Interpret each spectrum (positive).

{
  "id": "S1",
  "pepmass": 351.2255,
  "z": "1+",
  "peak_list": [[101.060, 18, "C5H9O2+"], [111.081, 16, "C7H11O+"], [113.060, 29, "C6H9O2+"], [115.075, 18, "C6H11O2+"], [123.042, 21, "C5H8NaO2+"], [123.081, 49, "C8H11O+"], [137.096, 16, "C9H13O+"], [151.048, 50, "C5H8N2NaO2+"], [152.032, 49, "C5H7NNaO3+"], [169.059, 101, "C5H10N2NaO3+"], [237.111, 13, "C11H18NaO4+"], [334.199, 72, "C17H29NNaO4+"], [335.203, 14], [351.226, 1000, "C17H32N2NaO4+ precursor"]]
}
Ion C17H32N2NaO4+, likely [M+Na]+ of C17H32N2O4; structure open. Likely class: Carboxylic acids and derivatives. (p = 0.72). Elutes at 372 s.
Candidates for C17H32N2O4 [M+Na]+, with the chance of each: 5-amino-2-(dodecanoylamino)-5-oxopentanoic acid, CCCCCCCCCCCC(=O)NC(CCC(N)=O)C(=O)O 0.16; other 0.84

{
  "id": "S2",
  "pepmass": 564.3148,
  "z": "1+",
  "peak_list": [[193.097, 172, "C10H13N2O2+"], [218.093, 104, "C11H12N3O2+"], [235.119, 490, "C11H15N4O2+"], [237.087, 36, "C11H13N2O4+"], [252.146, 38, "C11H18N5O2+"], [279.109, 209, "C12H15N4O4+"], [331.177, 115], [348.203, 157], [392.193, 86, "C18H26N5O5+"], [461.276, 53, "C24H37N4O5+"], [476.335, 51, "C24H42N7O3+"], [520.325, 864, "C25H42N7O5+"], [521.328, 157], [564.315, 1000, "C26H42N7O7+ precursor"]]
}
Tentative composition C26H42N7O7+. (p = 0.61). Elutes at 167 s.

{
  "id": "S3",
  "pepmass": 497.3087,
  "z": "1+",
  "peak_list": [[110.071, 94, "C5H8N3+"], [126.092, 166, "C7H12NO+"], [150.103, 179, "C8H12N3+"], [167.129, 133, "C8H15N4+"], [168.113, 219, "C8H14N3O+"], [170.081, 462, "C8H12NO3+"], [211.119, 130, "C9H15N4O2+"], [212.103, 766, "C9H14N3O3+"], [324.204, 99, "C15H26N5O3+"], [435.308, 224, "C22H39N6O3+"], [453.319, 123, "C22H41N6O4+"], [479.298, 761, "C23H39N6O5+"], [480.302, 121], [497.309, 1000, "C23H41N6O6+ precursor"]]
}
Tentative composition C23H41N6O6+. (p = 0.77). Elutes at 160 s.

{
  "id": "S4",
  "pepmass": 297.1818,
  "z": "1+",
  "peak_list": [[120.081, 96, "C8H10N+"], [128.107, 188, "C7H14NO+"], [132.102, 58, "C6H14NO2+"], [134.097, 140, "C9H12N+"], [139.039, 64, "C7H7O3+"], [144.102, 71, "C7H14NO2+"], [192.102, 222, "C11H14NO2+"], [239.139, 117, "C12H19N2O3+"], [251.139, 76, "C13H19N2O3+"], [251.151, 194, "C14H21NO3+•"], [252.123, 97, "C13H18NO4+"], [261.136, 70, "C15H19NO3+•"], [279.171, 343, "C15H23N2O3+"], [297.181, 1000, "C15H25N2O4+ precursor"]]
}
Tentative composition C15H25N2O4+. A better scan would help confirm this. (p = 0.83). Elutes at 159 s.

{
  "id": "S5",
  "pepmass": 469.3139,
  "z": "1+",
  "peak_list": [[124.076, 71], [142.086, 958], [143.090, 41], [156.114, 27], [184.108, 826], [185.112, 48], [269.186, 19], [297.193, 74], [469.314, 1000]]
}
Fragments with one fitting formula: 142.086 C7H12NO2+, 124.076 C7H10NO+. Elutes at 182 s.

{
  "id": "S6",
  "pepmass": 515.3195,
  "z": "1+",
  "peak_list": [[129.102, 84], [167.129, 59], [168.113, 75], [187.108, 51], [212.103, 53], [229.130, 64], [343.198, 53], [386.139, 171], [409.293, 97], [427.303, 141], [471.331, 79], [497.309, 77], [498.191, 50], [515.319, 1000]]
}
Neutral losses: H2O to 497.309, CO2 to 471.331. Fragments with one fitting formula: 168.113 C8H14N3O+, 167.129 C8H15N4+. Elutes at 142 s.

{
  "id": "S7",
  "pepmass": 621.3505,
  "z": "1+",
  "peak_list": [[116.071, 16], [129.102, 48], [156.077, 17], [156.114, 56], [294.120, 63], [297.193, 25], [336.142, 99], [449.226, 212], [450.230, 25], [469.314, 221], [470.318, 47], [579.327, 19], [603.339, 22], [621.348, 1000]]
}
Fragments with one fitting formula: 156.114 C7H14N3O+, 116.071 C5H10NO2+. Elutes at 136 s.

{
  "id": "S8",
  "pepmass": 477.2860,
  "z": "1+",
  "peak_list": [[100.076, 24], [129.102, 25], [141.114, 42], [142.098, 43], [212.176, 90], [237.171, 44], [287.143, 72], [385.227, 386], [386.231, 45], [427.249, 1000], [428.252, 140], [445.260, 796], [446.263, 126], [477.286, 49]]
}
Neutral losses: CH4O to 445.260. Tentative formulas, best first: C28H37N4O3+, score 0.24. Elutes at 144 s.

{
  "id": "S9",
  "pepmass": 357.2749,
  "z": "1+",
  "peak_list": [[101.071, 63, "C4H9N2O+"], [109.065, 30], [109.101, 47, "C8H13+"], [113.060, 76, "C6H9O2+"], [115.075, 28], [121.101, 28], [123.081, 65, "C8H11O+"], [129.066, 497, "C5H9N2O2+"], [130.050, 1000, "C5H8NO3+"], [131.053, 41], [137.096, 43, "C9H13O+"], [147.077, 416, "C5H11N2O3+"], [209.078, 29], [228.233, 105, "C14H30NO+"]]
}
[M+H]+ of C19H36N2O4; a weak lead is Gln-C14:0, CCCCCCCCCCCCCC(=O)NC(CCC(N)=O)C(=O)O or something close to it. Likely class: Carboxylic acids and derivatives. (p = 0.59). Elutes at 421 s.
Candidates for C19H36N2O4 [M+H]+, with the chance of each: Gln-C14:0, CCCCCCCCCCCCCC(=O)NC(CCC(N)=O)C(=O)O 0.59; other 0.41

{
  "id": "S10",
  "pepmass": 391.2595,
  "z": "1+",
  "peak_list": [[101.071, 123, "C4H9N2O+"], [121.101, 141, "C9H13+"], [129.066, 445, "C5H9N2O2+"], [130.050, 1000, "C5H8NO3+"], [145.101, 159, "C11H13+"], [147.077, 930, "C5H11N2O3+"], [147.117, 216, "C11H15+"], [149.133, 222, "C11H17+"], [153.128, 135, "C10H17O+"], [175.112, 187, "C12H15O+"], [217.195, 133, "C16H25+"], [227.180, 609, "C17H23+"], [245.190, 719, "C17H25O+"], [391.260, 206, "C22H35N2O4+ precursor"]]
}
Ion C22H35N2O4+, likely [M+H]+ of C22H34N2O4; structure open. (p = 0.82). Elutes at 301 s.

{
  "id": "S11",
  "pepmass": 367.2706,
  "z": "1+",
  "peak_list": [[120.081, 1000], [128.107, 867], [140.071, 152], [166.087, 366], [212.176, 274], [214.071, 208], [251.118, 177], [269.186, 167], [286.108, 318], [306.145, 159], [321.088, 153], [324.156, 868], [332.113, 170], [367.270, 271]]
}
Fragments with one fitting formula: 140.071 C7H10NO2+, 128.107 C7H14NO+, 120.081 C8H10N+. Elutes at 188 s.

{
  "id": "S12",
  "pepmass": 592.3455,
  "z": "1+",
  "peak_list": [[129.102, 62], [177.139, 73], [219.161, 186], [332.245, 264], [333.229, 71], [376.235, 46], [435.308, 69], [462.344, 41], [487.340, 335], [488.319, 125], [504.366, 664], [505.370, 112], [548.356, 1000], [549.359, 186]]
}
Neutral losses: CO2 to 548.356. Elutes at 153 s.

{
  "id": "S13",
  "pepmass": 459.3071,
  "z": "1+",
  "peak_list": [[101.071, 103, "C4H9N2O+"], [102.055, 140, "C4H8NO2+"], [129.066, 1000, "C5H9N2O2+"], [130.050, 575, "C5H8NO3+"], [147.077, 641, "C5H11N2O3+"], [155.107, 144, "C9H15O2+"], [172.134, 111, "C9H18NO2+"], [173.118, 160, "C9H17O3+"], [195.138, 103, "C12H19O2+"], [256.155, 118, "C13H22NO4+"], [277.217, 340, "C18H29O2+"], [283.166, 131, "C14H23N2O4+"], [284.150, 309, "C14H22NO5+"], [301.176, 243, "C14H25N2O5+"]]
}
Ion C23H43N2O7+, likely [M+H]+ of C23H42N2O7; structure open. Likely class: Carboxylic acids and derivatives. (p = 0.87). Elutes at 244 s.

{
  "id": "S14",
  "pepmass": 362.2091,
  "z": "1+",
  "peak_list": [[110.071, 85, "C5H8N3+"], [116.071, 115, "C5H10NO2+"], [120.081, 164, "C8H10N+"], [128.107, 281, "C7H14NO+"], [129.102, 185], [169.134, 1000, "C9H17N2O+"], [188.071, 419, "C11H10NO2+"], [189.074, 84], [197.129, 412, "C10H17N2O2+"], [201.123, 190, "C9H17N2O3+"], [205.097, 298], [249.087, 89], [262.119, 231], [263.138, 83]]
}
Tentative composition C16H32N3O4S+. A better scan would help confirm this. (p = 0.53). Elutes at 151 s.

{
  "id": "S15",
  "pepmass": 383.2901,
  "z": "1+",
  "peak_list": [[101.071, 175, "C4H9N2O+"], [109.101, 47, "C8H13+"], [111.117, 43, "C8H15+"], [121.101, 93, "C9H13+"], [123.042, 58], [123.080, 45, "C8H11O+"], [129.066, 1000, "C5H9N2O2+"], [130.050, 212, "C5H8NO3+"], [135.117, 53, "C10H15+"], [137.057, 72], [219.211, 44, "C16H27+"], [237.222, 415, "C16H29O+"], [238.225, 49], [254.248, 200, "C16H32NO+"]]
}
Likely the lipid FA 16:1 amide of glutamine (C21H38N2O4, [M+H]+). (p = 0.73). Elutes at 454 s.

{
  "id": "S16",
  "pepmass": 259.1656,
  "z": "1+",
  "peak_list": [[101.071, 58, "C4H9N2O+"], [113.096, 20], [129.066, 475, "C5H9N2O2+"], [130.050, 1000, "C5H8NO3+"], [130.123, 151, "C7H16NO+"], [131.053, 23], [147.077, 525, "C5H11N2O3+"], [241.155, 28], [242.139, 32], [259.166, 34, "C12H23N2O4+ precursor"]]
}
[M+H]+ of C12H22N2O4; a weak lead is 4-methylhexanoylglutamine, CCC(C)CCC(=O)NC(CCC(N)=O)C(=O)O or something close to it. Likely class: Carboxylic acids and derivatives. (p = 0.52). Elutes at 177 s.
Candidates for C12H22N2O4 [M+H]+, with the chance of each: Gln-C7:0, CCCCCCC(=O)NC(CCC(N)=O)C(=O)O 0.30; 4-methylhexanoylglutamine, CCC(C)CCC(=O)NC(CCC(N)=O)C(=O)O 0.14; CC(C)CCCC(=O)NC(CCC(N)=O)C(=O)O (in silico) 0.04; other 0.52

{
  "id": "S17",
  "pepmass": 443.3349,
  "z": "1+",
  "peak_list": [[102.091, 25, "C5H12NO+"], [144.113, 46, "C6H14N3O+"], [155.082, 18, "C7H11N2O2+"], [156.113, 11, "C7H14N3O+"], [175.144, 10, "C8H19N2O2+"], [214.192, 18, "C11H24N3O+"], [240.171, 41, "C12H22N3O2+"], [257.198, 103, "C12H25N4O2+"], [288.229, 11, "C14H30N3O3+"], [401.313, 10, "C20H41N4O4+"], [409.281, 18], [424.312, 14], [425.324, 13, "C21H41N6O3+"], [443.335, 1000, "C21H43N6O4+ precursor"]]
}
Ion C21H43N6O4+, likely [M+H]+ of C21H42N6O4; structure open. Likely class: Carboxylic acids and derivatives. (p = 0.84). Elutes at 181 s.

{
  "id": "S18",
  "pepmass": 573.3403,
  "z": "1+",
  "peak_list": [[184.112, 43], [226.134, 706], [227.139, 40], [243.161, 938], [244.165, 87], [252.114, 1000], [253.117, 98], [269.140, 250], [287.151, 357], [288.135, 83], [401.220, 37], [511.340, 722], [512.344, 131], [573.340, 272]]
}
Unassigned. Elutes at 226 s.

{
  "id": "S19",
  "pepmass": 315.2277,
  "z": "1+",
  "peak_list": [[101.071, 55, "C4H9N2O+"], [102.055, 21], [109.101, 36], [129.066, 486, "C5H9N2O2+"], [130.050, 1000, "C5H8NO3+"], [131.053, 24], [147.077, 462, "C5H11N2O3+"], [151.148, 36], [186.186, 138, "C11H24NO+"]]
}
[M+H]+ of C16H30N2O4; a weak lead is 5-amino-5-oxo-2-(undecanoylamino)pentanoic acid, CCCCCCCCCCC(=O)NC(CCC(N)=O)C(=O)O or something close to it. Likely class: Carboxylic acids and derivatives. (p = 0.70). Elutes at 332 s.
Candidates for C16H30N2O4 [M+H]+, with the chance of each: 5-amino-5-oxo-2-(undecanoylamino)pentanoic acid, CCCCCCCCCCC(=O)NC(CCC(N)=O)C(=O)O 0.70; other 0.30

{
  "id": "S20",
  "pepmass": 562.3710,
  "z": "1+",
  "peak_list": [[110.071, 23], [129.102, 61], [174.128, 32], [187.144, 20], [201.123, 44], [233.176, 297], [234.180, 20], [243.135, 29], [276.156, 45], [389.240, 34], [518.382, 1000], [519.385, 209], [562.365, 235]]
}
Neutral losses: CO2 to 518.382. Elutes at 144 s.

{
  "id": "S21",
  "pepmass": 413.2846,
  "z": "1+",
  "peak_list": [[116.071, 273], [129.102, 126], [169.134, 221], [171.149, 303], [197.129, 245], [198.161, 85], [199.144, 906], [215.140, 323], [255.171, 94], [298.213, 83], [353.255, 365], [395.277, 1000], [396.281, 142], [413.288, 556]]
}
Tentative formulas, best first: C18H41N2O8+, score 0.63. If right, neutral C18H40N2O8, [M+H]+. Under C18H41N2O8+: main product ions: 395.277 C18H39N2O7+, 353.255 C17H37O7+, 215.140 C10H19N2O3+, 199.144 C10H19N2O2+, 197.129 C10H17N2O2+, 171.149 C9H19N2O+, 169.134 C9H17N2O+, 116.071 C5H10NO2+. Elutes at 138 s.

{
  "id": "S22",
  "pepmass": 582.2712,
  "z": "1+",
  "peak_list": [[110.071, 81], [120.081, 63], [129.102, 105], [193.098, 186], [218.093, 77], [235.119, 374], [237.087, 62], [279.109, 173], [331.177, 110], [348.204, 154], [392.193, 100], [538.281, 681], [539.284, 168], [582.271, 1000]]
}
Neutral losses: CO2 to 538.281. Fragments with one fitting formula: 120.081 C8H10N+, 110.071 C5H8N3+. Elutes at 165 s.

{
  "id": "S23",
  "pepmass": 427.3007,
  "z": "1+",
  "peak_list": [[141.114, 29], [142.098, 21], [185.165, 104, "C10H21N2O+"], [212.176, 49, "C11H22N3O+"], [213.160, 32], [215.139, 1000, "C10H19N2O3+"], [216.143, 56], [269.186, 35], [367.271, 144, "C19H35N4O3+"], [409.293, 440, "C20H37N6O3+"], [410.296, 56], [427.303, 186, "C20H39N6O4+ precursor"]]
}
Tentative composition C20H39N6O4+. This ion alone may not settle the call. (p = 0.60). Elutes at 155 s.

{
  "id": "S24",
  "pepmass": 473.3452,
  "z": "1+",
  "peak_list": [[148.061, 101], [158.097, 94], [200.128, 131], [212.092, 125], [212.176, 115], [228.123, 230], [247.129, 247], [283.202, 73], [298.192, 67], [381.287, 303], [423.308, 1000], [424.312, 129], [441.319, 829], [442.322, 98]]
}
Neutral losses: CH4O to 441.319. Fragments with one fitting formula: 158.097 C11H12N+. Elutes at 184 s.

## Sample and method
Organism: Streptomyces sp. BK038
Acquired on: Q Exactive
Material: culture supernatant
Extract: methanol-water (1:1)
Strain: Streptomyces sp. BK038
Medium: R2A
Method: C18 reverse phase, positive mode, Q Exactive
Dataset: Populus trees 153 microbial isolates
Tags: Populus tree, Plant-microbiome
